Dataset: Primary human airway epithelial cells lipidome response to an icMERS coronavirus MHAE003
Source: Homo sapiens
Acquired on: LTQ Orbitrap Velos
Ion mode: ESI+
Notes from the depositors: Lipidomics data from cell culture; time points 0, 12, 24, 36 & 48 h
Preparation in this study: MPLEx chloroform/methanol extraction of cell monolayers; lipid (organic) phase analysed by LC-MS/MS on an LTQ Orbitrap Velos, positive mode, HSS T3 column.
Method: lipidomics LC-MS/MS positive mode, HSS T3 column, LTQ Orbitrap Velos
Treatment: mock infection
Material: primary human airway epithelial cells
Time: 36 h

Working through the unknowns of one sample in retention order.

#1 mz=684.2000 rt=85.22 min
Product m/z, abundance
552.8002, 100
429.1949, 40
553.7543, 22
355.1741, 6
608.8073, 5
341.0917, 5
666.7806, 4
Reads as siloxane background ion. A better scan would help confirm this. (p = 0.93)

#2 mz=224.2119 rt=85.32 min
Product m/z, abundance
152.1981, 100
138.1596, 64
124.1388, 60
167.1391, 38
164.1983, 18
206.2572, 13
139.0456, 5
The ion is C13H26N3+. A better scan would help confirm this. Some main peaks are unassigned, so the spectrum may be mixed.

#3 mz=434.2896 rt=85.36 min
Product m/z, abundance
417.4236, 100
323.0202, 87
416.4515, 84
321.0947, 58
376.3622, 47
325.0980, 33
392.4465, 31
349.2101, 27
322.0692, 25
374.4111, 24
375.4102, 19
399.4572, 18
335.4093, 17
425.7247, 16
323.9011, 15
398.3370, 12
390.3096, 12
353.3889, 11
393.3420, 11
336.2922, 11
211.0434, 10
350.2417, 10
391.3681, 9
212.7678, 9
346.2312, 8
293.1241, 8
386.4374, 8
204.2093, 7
Best ion formula, uncertain: C25H40NO5+. A better scan would help confirm this. Some main peaks are unassigned, so the spectrum may be mixed.

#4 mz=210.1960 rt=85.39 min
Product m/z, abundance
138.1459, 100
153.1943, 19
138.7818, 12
The ion is C12H24N3+. A better scan would help confirm this. Some main peaks are unassigned, so the spectrum may be mixed.

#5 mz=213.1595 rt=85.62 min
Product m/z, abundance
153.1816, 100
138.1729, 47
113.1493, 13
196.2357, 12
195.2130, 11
The ion is C11H21N2O2+. A better scan would help confirm this. Some main peaks are unassigned, so the spectrum may be mixed.

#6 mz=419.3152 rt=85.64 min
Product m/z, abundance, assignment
275.1657, 100, C17H23O3+
127.1129, 51, C8H15O+
293.2730, 35, 
401.4382, 27, 
149.0549, 11, 
359.3365, 11, 
361.2223, 9, 
402.4391, 7, 
334.1997, 6, 
Best ion formula, uncertain: C26H43O4+. (p = 0.82)

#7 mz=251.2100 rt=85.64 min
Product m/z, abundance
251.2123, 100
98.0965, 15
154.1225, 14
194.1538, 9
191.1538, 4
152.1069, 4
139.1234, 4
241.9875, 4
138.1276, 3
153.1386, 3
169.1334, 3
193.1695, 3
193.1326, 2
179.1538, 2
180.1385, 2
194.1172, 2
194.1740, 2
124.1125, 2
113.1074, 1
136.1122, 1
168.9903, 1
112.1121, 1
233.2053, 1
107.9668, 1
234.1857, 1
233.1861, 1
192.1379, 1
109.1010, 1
Candidate ion formulas, none certain: C15H27N2O+, score 0.75. Top candidate: [M+H]+ of C15H26N2O. If C15H27N2O+: fragment formulas: 234.1857 C15H24NO+, 194.1538 C12H20NO+, 193.1695 C12H21N2+, 193.1326 C11H17N2O+, 192.1379 C12H18NO+, 191.1538 C12H19N2+, 180.1385 C11H18NO+, 179.1538 C11H19N2+, 169.1334 C9H17N2O+, 154.1225 C9H16NO+, 153.1386 C9H17N2+, 152.1069 C9H14NO+, 139.1234 C8H15N2+, 138.1276 C9H16N+, 136.1122 C9H14N+, 124.1125 C8H14N+, 113.1074 C6H13N2+, 112.1121 C7H14N+, 109.1010 C8H13+, 98.0965 C6H12N+.

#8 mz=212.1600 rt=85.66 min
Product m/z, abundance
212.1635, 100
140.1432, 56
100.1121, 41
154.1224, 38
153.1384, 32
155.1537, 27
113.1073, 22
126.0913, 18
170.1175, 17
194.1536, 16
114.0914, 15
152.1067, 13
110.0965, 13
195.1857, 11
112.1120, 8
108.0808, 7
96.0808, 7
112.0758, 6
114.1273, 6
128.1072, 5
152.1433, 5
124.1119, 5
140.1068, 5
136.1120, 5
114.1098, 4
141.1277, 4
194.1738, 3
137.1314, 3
Low-mass fragments fit 114.1273 C7H16N+.

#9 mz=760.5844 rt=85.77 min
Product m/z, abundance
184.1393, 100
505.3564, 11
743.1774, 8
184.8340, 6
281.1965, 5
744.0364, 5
Best ion formula, uncertain: C42H83NO8P+.

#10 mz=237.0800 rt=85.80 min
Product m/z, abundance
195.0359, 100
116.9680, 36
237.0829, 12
Likely calcium adduct ion: CaC8H21O3S+. (p = 0.93)

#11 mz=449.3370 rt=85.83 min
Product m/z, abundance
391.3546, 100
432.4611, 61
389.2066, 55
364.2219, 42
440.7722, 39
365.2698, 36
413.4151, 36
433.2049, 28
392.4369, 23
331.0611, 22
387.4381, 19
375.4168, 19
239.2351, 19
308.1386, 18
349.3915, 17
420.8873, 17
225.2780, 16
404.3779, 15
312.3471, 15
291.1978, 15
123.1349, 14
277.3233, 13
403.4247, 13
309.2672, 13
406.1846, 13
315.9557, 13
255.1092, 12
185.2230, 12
Best ion formula, uncertain: C26H45N2O4+. A better scan would help confirm this. Some main peaks are unassigned, so the spectrum may be mixed.

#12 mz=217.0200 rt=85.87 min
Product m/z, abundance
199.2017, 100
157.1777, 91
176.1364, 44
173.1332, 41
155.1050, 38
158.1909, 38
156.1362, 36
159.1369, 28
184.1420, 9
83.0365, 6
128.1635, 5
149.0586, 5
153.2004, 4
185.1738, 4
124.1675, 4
No annotation.

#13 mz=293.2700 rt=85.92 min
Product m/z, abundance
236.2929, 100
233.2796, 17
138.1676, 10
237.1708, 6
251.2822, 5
The ion is C17H33N4+. A better scan would help confirm this. Some main peaks are unassigned, so the spectrum may be mixed.

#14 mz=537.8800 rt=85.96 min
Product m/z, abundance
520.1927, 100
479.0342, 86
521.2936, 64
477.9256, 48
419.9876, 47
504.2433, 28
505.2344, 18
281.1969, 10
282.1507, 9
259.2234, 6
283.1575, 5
Reads as inorganic or metal-containing ion. A better scan would help confirm this. (p = 0.78)

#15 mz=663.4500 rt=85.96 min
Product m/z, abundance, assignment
551.3278, 100, C34H48O4P+
495.2648, 65, C30H40O4P+
607.3902, 62, C38H56O4P+ (loss of C4H8)
663.4547, 17, precursor
439.2035, 4, C26H32O4P+
[M+H]+ of C42H63O4P, probably Tris(2,4-di-tert-butylphenyl)phosphate, CC(C)(C)c1ccc(OP(=O)(Oc2ccc(C(C)(C)C)cc2C(C)(C)C)Oc2ccc(C(C)(C)C)cc2C(C)(C)C)c(C(C)(C)C)c1. Likely class: Organic phosphoric acids and derivatives. (p = 0.80).
Candidates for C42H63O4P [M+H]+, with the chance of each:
  Tris(2,4-di-tert-butylphenyl)phosphate, CC(C)(C)c1ccc(OP(=O)(Oc2ccc(C(C)(C)C)cc2C(C)(C)C)Oc2ccc(C(C)(C)C)cc2C(C)(C)C)c(C(C)(C)C)c1 (80%)
  tris(3,5-ditert-butylphenyl) phosphate, CC(C)(C)c1cc(OP(=O)(Oc2cc(C(C)(C)C)cc(C(C)(C)C)c2)Oc2cc(C(C)(C)C)cc(C(C)(C)C)c2)cc(C(C)(C)C)c1 (4%)
  not listed (16%)

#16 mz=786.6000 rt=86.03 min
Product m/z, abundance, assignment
184.1090, 100, C6H19NO3P+
768.7627, 15, 
769.7250, 12, 
728.7845, 9, 
701.7627, 8, 
522.6055, 6, 
700.8784, 5, 
726.8953, 5, 
726.2321, 5, 
728.0453, 4, 
Best ion formula, uncertain: C44H85NO8P+. Likely class: Glycerophospholipids. A better scan would help confirm this. (p = 0.84)

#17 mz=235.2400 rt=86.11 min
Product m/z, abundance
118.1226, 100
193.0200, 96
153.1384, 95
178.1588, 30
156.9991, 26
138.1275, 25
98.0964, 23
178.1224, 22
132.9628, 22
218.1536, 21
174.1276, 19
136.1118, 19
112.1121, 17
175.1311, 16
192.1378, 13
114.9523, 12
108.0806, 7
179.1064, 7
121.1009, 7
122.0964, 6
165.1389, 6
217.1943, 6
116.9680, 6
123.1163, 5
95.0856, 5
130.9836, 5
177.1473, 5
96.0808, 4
Possibly a dimer of the ion at 118.1226. Low-mass fragments fit 121.1009 C9H13+.

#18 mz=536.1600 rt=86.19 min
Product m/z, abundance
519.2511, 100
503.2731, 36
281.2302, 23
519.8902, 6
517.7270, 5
Reads as siloxane background ion. A better scan would help confirm this. (p = 0.93)

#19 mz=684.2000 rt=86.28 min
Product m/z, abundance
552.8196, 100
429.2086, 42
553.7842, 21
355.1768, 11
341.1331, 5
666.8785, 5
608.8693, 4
Reads as siloxane background ion. A better scan would help confirm this. (p = 0.93)
